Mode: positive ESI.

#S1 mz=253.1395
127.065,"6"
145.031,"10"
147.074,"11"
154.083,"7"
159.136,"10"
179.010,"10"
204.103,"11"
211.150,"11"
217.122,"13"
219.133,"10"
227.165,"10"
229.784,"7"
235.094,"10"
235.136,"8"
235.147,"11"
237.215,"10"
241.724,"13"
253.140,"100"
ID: Tentative composition C12H22NaO4+. A better scan would help confirm this. Retention time: 3.0 min.

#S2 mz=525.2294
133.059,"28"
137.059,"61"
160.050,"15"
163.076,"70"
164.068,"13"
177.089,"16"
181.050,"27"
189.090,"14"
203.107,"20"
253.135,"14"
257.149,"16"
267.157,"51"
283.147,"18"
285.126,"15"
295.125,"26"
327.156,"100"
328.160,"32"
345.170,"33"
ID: Tentative composition C26H37O11+. A better scan would help confirm this. Retention time: 3.0 min.
Chance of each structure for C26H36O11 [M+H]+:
Secoisolariciresinol monoglucoside, COc1cc(CC(CO)C(COC2OC(CO)C(O)C(O)C2O)Cc2ccc(O)c(OC)c2)ccc1O (0.18)
COc1cc(CC(CO)C(CO)Cc2ccc(OC3OC(CO)C(O)C(O)C3O)c(OC)c2)ccc1O (0.05)
something else (0.77)
Fragment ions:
137.059 = C8H9O2+
163.076 = C10H11O2+
181.050 = C9H9O4+
189.090 = C12H13O2+
203.107 = C13H15O2+
267.157 = C15H23O4+
283.147 = C22H19+
285.126 = C21H17O+
327.156 = C20H23O4+
345.170 = C20H25O5+

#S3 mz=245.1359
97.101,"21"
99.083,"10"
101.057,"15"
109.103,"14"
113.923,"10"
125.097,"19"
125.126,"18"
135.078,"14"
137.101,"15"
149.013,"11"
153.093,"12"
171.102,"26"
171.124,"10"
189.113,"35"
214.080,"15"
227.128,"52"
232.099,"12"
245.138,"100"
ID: Ion C12H21O5+, likely [M+H]+ of C12H20O5; structure open. A better scan would help confirm this. Retention time: 3.0 min.
Chance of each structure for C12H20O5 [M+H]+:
[(4S,5R)-2-acetyloxy-4,5,6-trimethyloxan-3-yl] acetate, CC(=O)OC1OC(C)C(C)C(C)C1OC(C)=O (0.16)
CCC1OC(OC(C)=O)C(OC(C)=O)C1(C)C (0.07)
CC(=O)OC1OC(C(C)C)C(C)C1OC(C)=O (0.05)
CC(=O)OC1C(C)OC(C)C(C)C1OC(C)=O (0.03)
something else (0.69)
Fragment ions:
97.101 = C7H13+
109.103 = C8H13+
125.097 = C8H13O+
153.093 = C9H13O2+ loss of C3H8O3
171.102 = C9H15O3+ loss of C3H6O2
189.113 = C9H17O4+ loss of C3H4O
227.128 = C12H19O4+ loss of H2O
245.138 = C12H21O5+ (precursor)

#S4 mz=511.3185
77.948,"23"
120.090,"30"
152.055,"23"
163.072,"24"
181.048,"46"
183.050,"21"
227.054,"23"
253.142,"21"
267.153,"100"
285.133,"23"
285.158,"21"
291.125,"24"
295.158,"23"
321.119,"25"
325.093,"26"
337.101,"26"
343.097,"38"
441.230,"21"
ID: Tentative composition C26H48NaO8+. A better scan would help confirm this. Some main peaks are unassigned, so the spectrum may be mixed. Retention time: 3.0 min.

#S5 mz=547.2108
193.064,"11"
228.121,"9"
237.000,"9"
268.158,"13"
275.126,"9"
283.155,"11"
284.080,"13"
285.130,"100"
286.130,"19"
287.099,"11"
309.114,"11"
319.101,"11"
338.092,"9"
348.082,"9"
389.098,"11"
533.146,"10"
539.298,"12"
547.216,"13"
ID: Tentative composition C26H36NaO11+. This ion alone may not settle the call. Retention time: 3.0 min.
Fragment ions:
283.155 = C15H23O5+
287.099 = C9H19O10+
309.114 = C10H22NaO9+
547.216 = C26H36NaO11+ (precursor)

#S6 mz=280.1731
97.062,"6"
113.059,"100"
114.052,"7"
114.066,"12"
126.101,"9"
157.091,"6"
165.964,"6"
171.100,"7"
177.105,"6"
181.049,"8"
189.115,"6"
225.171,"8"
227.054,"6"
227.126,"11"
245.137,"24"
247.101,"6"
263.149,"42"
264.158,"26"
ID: Tentative composition C12H26NO6+. A better scan would help confirm this. Retention time: 3.0 min.
Fragment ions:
113.059 = C6H9O2+
171.100 = C9H15O3+
227.126 = C12H19O4+ loss of 2 H2O + NH3
245.137 = C12H21O5+ loss of H2O + NH3
263.149 = C12H23O6+ loss of NH3

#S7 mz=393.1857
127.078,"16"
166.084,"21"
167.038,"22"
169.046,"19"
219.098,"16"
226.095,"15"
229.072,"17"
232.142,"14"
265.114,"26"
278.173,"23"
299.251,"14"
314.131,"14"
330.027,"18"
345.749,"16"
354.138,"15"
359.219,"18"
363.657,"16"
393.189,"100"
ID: Tentative composition C19H30NaO7+. This ion alone may not settle the call. Retention time: 3.0 min.

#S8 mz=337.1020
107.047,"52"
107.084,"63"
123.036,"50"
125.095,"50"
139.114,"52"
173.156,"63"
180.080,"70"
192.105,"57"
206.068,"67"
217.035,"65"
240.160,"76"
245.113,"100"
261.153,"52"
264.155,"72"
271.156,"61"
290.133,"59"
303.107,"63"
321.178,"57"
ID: Tentative composition C18H18NaO5+. This ion alone may not settle the call. Some main peaks are unassigned, so the spectrum may be mixed. Retention time: 3.1 min.

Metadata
Species: Homo sapiens
Acquired on: maXis
Preparation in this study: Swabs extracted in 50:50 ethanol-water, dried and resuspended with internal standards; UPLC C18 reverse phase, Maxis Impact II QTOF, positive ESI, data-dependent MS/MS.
Clinical group: healthy
Method: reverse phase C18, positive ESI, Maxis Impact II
Material: skin swab, lower back
Time: Week 3
Title: Lululemon clothes study
Tags: clothes, beauty
